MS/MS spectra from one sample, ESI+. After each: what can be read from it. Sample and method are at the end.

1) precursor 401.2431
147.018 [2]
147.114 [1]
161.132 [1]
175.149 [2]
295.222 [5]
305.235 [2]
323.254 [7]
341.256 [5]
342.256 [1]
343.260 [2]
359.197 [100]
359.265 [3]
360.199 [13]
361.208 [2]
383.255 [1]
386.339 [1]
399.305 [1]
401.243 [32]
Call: Tentative formulas, best first: C23H33N2O4+ (score 0.11, explains 36%). Retention time: 190 s.

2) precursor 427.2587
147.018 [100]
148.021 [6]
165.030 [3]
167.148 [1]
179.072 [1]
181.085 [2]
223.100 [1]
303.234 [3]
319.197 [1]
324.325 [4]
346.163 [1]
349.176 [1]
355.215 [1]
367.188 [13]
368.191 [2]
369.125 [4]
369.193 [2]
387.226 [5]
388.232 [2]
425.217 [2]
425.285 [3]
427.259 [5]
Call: Best ion formula, uncertain: C25H35N2O4+. A better scan would help confirm this. (p = 0.55). Retention time: 205 s.
Peak formulas, by exact mass: 387.226 C22H31N2O4+ (loss of C3H4); 427.259 precursor

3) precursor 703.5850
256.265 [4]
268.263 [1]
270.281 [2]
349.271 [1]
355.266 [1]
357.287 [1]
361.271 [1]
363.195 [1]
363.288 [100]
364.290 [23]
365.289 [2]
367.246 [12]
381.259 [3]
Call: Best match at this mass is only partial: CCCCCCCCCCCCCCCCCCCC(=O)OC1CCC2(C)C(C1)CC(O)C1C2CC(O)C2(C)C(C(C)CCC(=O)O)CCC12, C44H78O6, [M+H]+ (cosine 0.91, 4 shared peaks). Retention time: 217 s.

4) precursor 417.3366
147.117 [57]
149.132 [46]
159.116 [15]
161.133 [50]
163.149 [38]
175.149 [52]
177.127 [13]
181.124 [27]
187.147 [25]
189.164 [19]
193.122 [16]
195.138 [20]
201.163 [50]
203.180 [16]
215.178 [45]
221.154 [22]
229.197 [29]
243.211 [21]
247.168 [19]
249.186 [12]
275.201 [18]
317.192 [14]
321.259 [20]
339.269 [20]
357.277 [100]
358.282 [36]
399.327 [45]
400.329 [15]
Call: Ion formula C27H45O3+; adduct and structure open. (p = 1.00). Retention time: 219 s.
Ranked candidates for C27H46O4 [M+H-H2O]+: 0.12 CC(C)OC(=O)CCC(C)C1CCC2C3CC(O)C4CC(O)CCC4(C)C3CCC12C (in silico); 0.12 CC(C)OC(=O)CCC(C)C1CCC2C3C(O)CC4CC(O)CCC4(C)C3CCC12C; 0.06 CC(C)OC1CC2CC(O)CCC2(C)C2CCC3(C)C(C(C)CCC(=O)O)CCC3C12; 0.70 something else
Peak formulas, by exact mass: 147.117 C11H15+; 149.132 C11H17+; 159.116 C12H15+; 175.149 C13H19+; 177.127 C12H17O+; 187.147 C14H19+; 189.164 C14H21+; 193.122 C12H17O2+; 195.138 C12H19O2+; 201.163 C15H21+; 215.178 C16H23+; 221.154 C14H21O2+ (loss of C13H24O); 243.211 C18H27+ (loss of C9H18O3); 247.168 C16H23O2+ (loss of C11H22O); 275.201 C18H27O2+ (loss of C9H18O); 339.269 C24H35O+ (loss of C3H10O2); 399.327 C27H43O2+ (loss of H2O)

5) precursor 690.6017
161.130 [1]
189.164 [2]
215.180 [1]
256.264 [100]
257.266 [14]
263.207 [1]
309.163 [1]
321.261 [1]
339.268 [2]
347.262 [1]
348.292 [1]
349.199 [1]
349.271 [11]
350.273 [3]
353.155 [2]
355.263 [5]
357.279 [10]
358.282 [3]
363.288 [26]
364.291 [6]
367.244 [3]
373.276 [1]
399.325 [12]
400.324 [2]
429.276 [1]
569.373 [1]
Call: Best ion formula, uncertain: C43H80NO5+. A better scan would help confirm this. (p = 0.67). Retention time: 221 s.
Peak formulas, by exact mass: 256.264 C16H34NO+; 355.263 C24H35O2+; 357.279 C24H37O2+; 363.288 C23H39O3+

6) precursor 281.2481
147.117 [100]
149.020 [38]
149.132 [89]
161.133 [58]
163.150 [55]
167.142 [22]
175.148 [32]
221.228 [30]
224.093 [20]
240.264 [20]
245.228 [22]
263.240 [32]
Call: Precursor loses 2 H2O to 245.228. By mass alone: 149.132 C11H17+. Retention time: 222 s.

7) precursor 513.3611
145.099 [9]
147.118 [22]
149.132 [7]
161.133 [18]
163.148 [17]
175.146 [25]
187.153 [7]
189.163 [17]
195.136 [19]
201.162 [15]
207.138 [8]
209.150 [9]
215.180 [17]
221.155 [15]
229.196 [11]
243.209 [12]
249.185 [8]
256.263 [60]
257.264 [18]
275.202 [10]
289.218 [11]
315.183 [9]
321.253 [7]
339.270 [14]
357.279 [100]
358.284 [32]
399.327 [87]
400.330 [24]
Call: By mass alone: 163.148 C12H19+, 161.133 C12H17+. Retention time: 223 s.

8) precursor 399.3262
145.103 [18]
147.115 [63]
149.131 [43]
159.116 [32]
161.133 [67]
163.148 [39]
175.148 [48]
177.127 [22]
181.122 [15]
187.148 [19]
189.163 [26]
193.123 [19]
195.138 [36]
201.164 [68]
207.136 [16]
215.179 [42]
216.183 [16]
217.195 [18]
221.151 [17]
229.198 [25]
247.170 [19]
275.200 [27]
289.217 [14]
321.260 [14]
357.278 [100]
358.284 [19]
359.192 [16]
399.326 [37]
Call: Best ion formula, uncertain: C27H43O2+. Class: Steroids and steroid derivatives. (p = 0.78). Retention time: 225 s.
Ranked candidates for C27H46O4 [M+H-2H2O]+: 0.08 CC(C)OC(=O)CCC(C)C1CCC2C3C(O)CC4CC(O)CCC4(C)C3CCC12C; 0.06 CC(C)OC(=O)CCC(C)C1CCC2C3CC(O)C4CC(O)CCC4(C)C3CCC12C (in silico); 0.05 CC(C)OC1CC2CC(O)CCC2(C)C2CCC3(C)C(C(C)CCC(=O)O)CCC3C12; 0.04 CC(C)OC1CCC2(C)C(C1)CC(O)C1C2CCC2(C)C(C(C)CCC(=O)O)CCC12; 0.77 something else
Peak formulas, by exact mass: 149.131 C11H17+; 159.116 C12H15+; 161.133 C12H17+; 163.148 C12H19+; 175.148 C13H19+; 177.127 C12H17O+; 181.122 C11H17O2+; 187.148 C14H19+; 189.163 C14H21+; 193.123 C12H17O2+; 195.138 C12H19O2+; 201.164 C15H21+ (loss of C12H22O2); 215.179 C16H23+ (loss of C11H20O2); 217.195 C16H25+ (loss of C11H18O2); 275.200 C18H27O2+ (loss of C9H16); 357.278 C24H37O2+ (loss of C3H6); 399.326 precursor

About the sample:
Instrument: maXis
This injection: material: synthetic acyl ester mixture with fatty acid C16:0; method: LC-MS/MS, maXis Q-ToF, positive mode; run type: standard
Study: Synthetic mixtures of acyl esters
